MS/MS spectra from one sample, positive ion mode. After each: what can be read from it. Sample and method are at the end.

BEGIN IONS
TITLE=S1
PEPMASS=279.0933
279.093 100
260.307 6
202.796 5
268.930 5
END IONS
Tentative composition C18H16OP+. A better scan would help confirm this. RT 26.2 min. Energy setting: 23.

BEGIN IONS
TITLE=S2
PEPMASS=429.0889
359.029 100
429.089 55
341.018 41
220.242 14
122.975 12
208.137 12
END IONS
Likely siloxane background ion. A better scan would help confirm this. RT 26.3 min. Energy setting: 23.

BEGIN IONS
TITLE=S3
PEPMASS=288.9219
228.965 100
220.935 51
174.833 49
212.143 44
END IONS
Likely inorganic or metal-containing ion. RT 26.3 min. Energy setting: 23.

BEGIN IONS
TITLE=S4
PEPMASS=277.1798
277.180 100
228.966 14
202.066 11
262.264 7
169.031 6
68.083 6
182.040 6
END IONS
Ion formula C17H25O3+; adduct and structure open. A better scan would help confirm this. RT 26.3 min. Energy setting: 23.

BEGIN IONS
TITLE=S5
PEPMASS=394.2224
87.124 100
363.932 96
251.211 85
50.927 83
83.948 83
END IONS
Tentative composition C21H32NO6+. This ion alone may not settle the call. Some main peaks are unassigned, so the spectrum may be mixed. RT 26.3 min. Energy setting: 23.

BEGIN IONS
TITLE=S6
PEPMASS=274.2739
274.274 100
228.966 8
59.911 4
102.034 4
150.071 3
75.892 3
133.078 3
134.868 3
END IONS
Tentative composition C16H36NO2+. RT 26.3 min. Energy setting: 23.

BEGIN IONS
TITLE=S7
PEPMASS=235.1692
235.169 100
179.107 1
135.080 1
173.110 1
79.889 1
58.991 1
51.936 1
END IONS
Tentative composition C15H23O2+. RT 26.3 min. Energy setting: 23.

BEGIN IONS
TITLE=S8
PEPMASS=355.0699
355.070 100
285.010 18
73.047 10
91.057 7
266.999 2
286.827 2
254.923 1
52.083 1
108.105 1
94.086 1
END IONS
Likely siloxane background ion. RT 26.1 min. Energy setting: 23.

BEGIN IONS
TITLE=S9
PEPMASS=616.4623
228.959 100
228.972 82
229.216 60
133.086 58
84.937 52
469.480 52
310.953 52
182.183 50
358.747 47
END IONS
Tentative composition C30H66NO11+. Some main peaks are unassigned, so the spectrum may be mixed. RT 26.3 min. Energy setting: 23.

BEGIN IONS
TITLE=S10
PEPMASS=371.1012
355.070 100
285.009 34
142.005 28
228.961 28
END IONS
Likely siloxane background ion. A better scan would help confirm this. RT 26.2 min. Energy setting: 23.

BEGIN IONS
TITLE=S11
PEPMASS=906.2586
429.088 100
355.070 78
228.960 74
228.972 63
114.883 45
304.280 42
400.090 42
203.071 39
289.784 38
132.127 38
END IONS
Likely siloxane background ion. A better scan would help confirm this. RT 26.1 min. Energy setting: 23.

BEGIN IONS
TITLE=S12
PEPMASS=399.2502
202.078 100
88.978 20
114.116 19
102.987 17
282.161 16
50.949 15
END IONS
No annotation. The spectrum may be mixed. RT 26.2 min. Energy setting: 23.

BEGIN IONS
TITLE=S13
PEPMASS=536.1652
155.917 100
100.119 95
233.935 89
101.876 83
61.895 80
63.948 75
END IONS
Likely siloxane background ion. A better scan would help confirm this. RT 26.2 min. Energy setting: 23.

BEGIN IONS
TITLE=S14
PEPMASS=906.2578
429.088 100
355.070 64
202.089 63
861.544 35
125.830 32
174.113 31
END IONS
Likely siloxane background ion. A better scan would help confirm this. RT 26.3 min. Energy setting: 23.

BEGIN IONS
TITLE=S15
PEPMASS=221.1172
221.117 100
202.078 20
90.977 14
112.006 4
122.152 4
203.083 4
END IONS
Ion formula C13H17O3+; adduct and structure open. A better scan would help confirm this. RT 26.2 min. Energy setting: 23.

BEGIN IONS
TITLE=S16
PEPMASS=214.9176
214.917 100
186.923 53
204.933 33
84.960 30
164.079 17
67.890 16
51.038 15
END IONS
Likely inorganic or metal-containing ion. RT 26.2 min. Energy setting: 23.

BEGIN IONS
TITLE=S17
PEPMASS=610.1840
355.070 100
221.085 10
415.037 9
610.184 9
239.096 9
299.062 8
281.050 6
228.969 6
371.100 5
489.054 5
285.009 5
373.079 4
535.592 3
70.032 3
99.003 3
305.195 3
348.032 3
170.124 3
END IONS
Likely siloxane background ion. RT 26.2 min. Energy setting: 23.

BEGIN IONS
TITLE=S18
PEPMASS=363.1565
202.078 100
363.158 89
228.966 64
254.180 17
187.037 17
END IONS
Tentative composition C21H24NaO4+. This ion alone may not settle the call. Some main peaks are unassigned, so the spectrum may be mixed. RT 26.2 min. Energy setting: 23.

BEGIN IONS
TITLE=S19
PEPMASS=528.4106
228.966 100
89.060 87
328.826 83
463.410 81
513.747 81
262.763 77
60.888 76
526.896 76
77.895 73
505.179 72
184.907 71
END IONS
Ion formula C26H58NO9+; adduct and structure open. A better scan would help confirm this. Some main peaks are unassigned, so the spectrum may be mixed. RT 26.3 min. Energy setting: 23.

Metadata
Species: Homo sapiens
Instrument: Thermo Orbitrap Exploris 240
Preparation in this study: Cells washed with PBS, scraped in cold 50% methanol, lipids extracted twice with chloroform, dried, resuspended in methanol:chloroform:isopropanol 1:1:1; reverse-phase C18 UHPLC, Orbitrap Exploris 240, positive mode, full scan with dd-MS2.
Sample: strain: HFF-hTERT fibroblasts; time: 24 hours post infection; material: cultured fibroblast cells; treatment: mock infection
Title: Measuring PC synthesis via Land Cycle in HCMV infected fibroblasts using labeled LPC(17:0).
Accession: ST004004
